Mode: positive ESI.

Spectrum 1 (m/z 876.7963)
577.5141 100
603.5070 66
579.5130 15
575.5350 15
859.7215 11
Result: Ion formula probably C55H106NO6+. Eluted at 28.0 min.

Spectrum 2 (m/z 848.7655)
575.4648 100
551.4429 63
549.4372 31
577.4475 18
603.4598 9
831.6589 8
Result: Ion formula probably C53H102NO6+. A better scan would help confirm this. Some main peaks are unassigned, so the spectrum may be mixed. Eluted at 27.5 min.

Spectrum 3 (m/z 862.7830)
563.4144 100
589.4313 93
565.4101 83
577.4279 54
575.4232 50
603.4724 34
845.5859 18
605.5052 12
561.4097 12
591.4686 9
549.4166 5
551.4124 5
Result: Ion formula probably C54H104NO6+. A better scan would help confirm this. Some main peaks are unassigned, so the spectrum may be mixed. Eluted at 27.8 min.

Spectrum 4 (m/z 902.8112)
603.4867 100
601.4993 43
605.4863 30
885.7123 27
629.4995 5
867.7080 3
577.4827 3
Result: Ion formula probably C57H108NO6+. Some main peaks are unassigned, so the spectrum may be mixed. Eluted at 28.0 min.

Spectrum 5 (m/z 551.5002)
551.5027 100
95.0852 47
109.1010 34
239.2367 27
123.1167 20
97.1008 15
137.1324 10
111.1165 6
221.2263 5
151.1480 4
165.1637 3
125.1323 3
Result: The ion is C35H67O4+. Class: Glycerolipids. Eluted at 27.9 min.
Assigned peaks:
551.5027 = precursor
239.2367 = C16H31O+
221.2263 = C16H29+
165.1637 = C12H21+
151.1480 = C11H19+
137.1324 = C10H17+
125.1323 = C9H17+
123.1167 = C9H15+
111.1165 = C8H15+
109.1010 = C8H13+
97.1008 = C7H13+
95.0852 = C7H11+

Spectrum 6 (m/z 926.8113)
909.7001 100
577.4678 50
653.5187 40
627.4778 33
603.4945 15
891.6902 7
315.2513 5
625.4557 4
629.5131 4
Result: Ion formula probably C59H108NO6+. Some main peaks are unassigned, so the spectrum may be mixed. Eluted at 27.7 min.

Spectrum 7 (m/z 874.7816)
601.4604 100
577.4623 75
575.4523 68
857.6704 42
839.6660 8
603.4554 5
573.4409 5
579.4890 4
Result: The ion is C55H104NO6+. A better scan would help confirm this. Some main peaks are unassigned, so the spectrum may be mixed. Eluted at 27.6 min.

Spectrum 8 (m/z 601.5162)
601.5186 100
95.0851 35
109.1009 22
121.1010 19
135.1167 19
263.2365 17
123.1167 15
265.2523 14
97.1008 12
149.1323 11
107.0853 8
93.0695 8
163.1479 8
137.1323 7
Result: Ion formula probably C39H69O4+. Eluted at 27.5 min.
Assigned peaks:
601.5186 = precursor
265.2523 = C18H33O+
263.2365 = C18H31O+
163.1479 = C12H19+
149.1323 = C11H17+
137.1323 = C10H17+
135.1167 = C10H15+
123.1167 = C9H15+
121.1010 = C9H13+
109.1009 = C8H13+
107.0853 = C8H11+
97.1008 = C7H13+
95.0851 = C7H11+
93.0695 = C7H9+

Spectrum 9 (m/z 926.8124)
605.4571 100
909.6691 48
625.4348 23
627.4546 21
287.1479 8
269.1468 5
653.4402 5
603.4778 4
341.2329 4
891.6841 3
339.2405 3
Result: Ion formula probably C59H108NO6+. Some main peaks are unassigned, so the spectrum may be mixed. Eluted at 27.8 min.

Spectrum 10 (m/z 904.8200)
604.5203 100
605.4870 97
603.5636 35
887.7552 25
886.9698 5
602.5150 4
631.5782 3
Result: Ion formula probably C57H108NO6+. The selected precursor is its M+2 isotope peak. Eluted at 27.9 min.

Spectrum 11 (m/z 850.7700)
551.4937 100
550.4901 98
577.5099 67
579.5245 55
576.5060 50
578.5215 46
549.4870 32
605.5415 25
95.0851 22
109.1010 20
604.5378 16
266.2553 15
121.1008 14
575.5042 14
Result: The ion is C53H102NO6+. The selected precursor is its M+2 isotope peak. Eluted at 27.4 min.

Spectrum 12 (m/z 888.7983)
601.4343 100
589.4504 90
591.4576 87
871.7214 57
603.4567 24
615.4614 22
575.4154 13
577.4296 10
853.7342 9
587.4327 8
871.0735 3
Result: The ion is C56H106NO6+. A better scan would help confirm this. Some main peaks are unassigned, so the spectrum may be mixed. Eluted at 27.8 min.

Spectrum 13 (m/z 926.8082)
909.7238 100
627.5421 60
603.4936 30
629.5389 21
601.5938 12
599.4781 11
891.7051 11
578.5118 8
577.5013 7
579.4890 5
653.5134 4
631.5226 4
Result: Ion formula probably C59H106NO6+. The selected precursor is its M+2 isotope peak. Eluted at 27.6 min.

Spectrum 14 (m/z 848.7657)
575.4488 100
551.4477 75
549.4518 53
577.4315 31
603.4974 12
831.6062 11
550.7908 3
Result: The ion is C53H102NO6+. A better scan would help confirm this. Some main peaks are unassigned, so the spectrum may be mixed. Eluted at 27.7 min.

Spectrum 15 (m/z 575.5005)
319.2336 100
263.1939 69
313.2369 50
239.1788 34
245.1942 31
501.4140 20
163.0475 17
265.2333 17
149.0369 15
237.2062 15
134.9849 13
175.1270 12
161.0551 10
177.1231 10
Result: The ion is C37H67O4+. A better scan would help confirm this. Some main peaks are unassigned, so the spectrum may be mixed. Eluted at 27.5 min.

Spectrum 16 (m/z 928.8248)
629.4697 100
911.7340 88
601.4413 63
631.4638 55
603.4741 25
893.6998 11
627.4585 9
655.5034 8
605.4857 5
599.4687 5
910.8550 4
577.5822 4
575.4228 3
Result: Ion formula probably C59H108NO6+. The selected precursor is its M+2 isotope peak. Eluted at 28.0 min.

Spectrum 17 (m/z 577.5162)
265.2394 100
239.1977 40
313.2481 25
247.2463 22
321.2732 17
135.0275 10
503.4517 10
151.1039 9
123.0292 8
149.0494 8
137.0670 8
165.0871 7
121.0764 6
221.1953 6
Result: Ion formula probably C37H69O4+. Some main peaks are unassigned, so the spectrum may be mixed. Eluted at 27.9 min.

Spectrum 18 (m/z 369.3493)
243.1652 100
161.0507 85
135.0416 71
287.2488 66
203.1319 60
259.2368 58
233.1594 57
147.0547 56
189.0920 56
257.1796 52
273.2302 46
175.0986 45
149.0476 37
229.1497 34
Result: The ion is C27H45+. A better scan would help confirm this. Some main peaks are unassigned, so the spectrum may be mixed. Eluted at 28.0 min.

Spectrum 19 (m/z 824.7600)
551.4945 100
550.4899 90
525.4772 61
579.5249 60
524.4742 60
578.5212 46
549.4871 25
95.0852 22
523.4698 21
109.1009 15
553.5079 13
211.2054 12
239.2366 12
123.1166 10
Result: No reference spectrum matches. Formula: undetermined. By mass alone: 123.1166 C9H15+, 109.1009 C8H13+, 95.0852 C7H11+. Eluted at 27.4 min.

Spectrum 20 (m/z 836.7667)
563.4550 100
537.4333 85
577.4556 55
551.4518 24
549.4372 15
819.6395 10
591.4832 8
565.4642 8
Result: The ion is C52H102NO6+. A better scan would help confirm this. Some main peaks are unassigned, so the spectrum may be mixed. Eluted at 27.7 min.

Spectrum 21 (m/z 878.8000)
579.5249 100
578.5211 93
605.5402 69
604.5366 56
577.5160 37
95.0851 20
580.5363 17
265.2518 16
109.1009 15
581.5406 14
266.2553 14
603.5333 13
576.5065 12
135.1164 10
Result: Ion formula probably C55H106NO6+. The selected precursor is its M+2 isotope peak. Eluted at 28.0 min.

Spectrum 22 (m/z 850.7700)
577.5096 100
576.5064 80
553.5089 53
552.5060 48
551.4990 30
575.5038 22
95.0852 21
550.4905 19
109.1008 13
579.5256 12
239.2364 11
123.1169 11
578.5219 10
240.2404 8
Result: Ion formula probably C53H102NO6+. The selected precursor is its M+2 isotope peak. Eluted at 27.6 min.

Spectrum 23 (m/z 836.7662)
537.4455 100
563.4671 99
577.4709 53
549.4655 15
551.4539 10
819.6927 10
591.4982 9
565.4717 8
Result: The ion is C52H102NO6+. A better scan would help confirm this. Some main peaks are unassigned, so the spectrum may be mixed. Eluted at 27.6 min.

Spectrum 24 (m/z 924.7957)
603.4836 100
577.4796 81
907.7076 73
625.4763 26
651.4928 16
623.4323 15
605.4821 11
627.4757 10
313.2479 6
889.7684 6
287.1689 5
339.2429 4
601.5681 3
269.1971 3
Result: Ion formula probably C59H106NO6+. Eluted at 27.5 min.
Assigned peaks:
603.4836 = C37H65NO5+•
577.4796 = C36H65O5+

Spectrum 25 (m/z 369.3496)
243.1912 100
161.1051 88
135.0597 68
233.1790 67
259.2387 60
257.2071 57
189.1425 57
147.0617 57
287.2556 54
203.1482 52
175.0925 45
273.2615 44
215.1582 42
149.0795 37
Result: Ion formula probably C27H45+. A better scan would help confirm this. Some main peaks are unassigned, so the spectrum may be mixed. Eluted at 27.7 min.

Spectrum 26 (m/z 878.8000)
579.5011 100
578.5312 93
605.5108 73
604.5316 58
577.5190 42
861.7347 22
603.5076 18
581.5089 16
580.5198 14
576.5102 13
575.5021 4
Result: Ion formula probably C55H106NO6+. The selected precursor is its M+2 isotope peak. Eluted at 28.0 min.

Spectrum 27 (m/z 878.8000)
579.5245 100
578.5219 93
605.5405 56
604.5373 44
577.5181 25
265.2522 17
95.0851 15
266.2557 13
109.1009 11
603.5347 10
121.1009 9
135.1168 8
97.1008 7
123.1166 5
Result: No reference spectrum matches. Formula: undetermined. By mass alone: 135.1168 C10H15+, 123.1166 C9H15+, 121.1009 C9H13+, 109.1009 C8H13+, 97.1008 C7H13+, 95.0851 C7H11+. Eluted at 27.8 min.

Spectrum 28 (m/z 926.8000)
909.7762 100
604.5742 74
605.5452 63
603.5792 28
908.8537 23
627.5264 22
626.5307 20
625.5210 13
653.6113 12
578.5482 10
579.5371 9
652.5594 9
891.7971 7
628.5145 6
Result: Ion formula probably C59H106NO6+. The selected precursor is its M+2 isotope peak. Eluted at 27.4 min.

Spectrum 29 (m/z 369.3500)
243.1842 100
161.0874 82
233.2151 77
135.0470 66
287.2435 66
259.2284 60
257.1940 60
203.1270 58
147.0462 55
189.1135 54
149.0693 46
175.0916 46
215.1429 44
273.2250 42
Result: The ion is C27H45+. A better scan would help confirm this. Some main peaks are unassigned, so the spectrum may be mixed. Eluted at 27.8 min.

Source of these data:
Organism: Homo sapiens
Mass spectrometer: LTQ Velos ETD
Study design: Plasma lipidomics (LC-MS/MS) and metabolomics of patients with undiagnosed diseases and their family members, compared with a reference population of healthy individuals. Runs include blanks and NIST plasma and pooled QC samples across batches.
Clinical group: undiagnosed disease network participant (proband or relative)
Material: blood plasma
Method: LC-MS/MS lipidomics, positive mode
Title: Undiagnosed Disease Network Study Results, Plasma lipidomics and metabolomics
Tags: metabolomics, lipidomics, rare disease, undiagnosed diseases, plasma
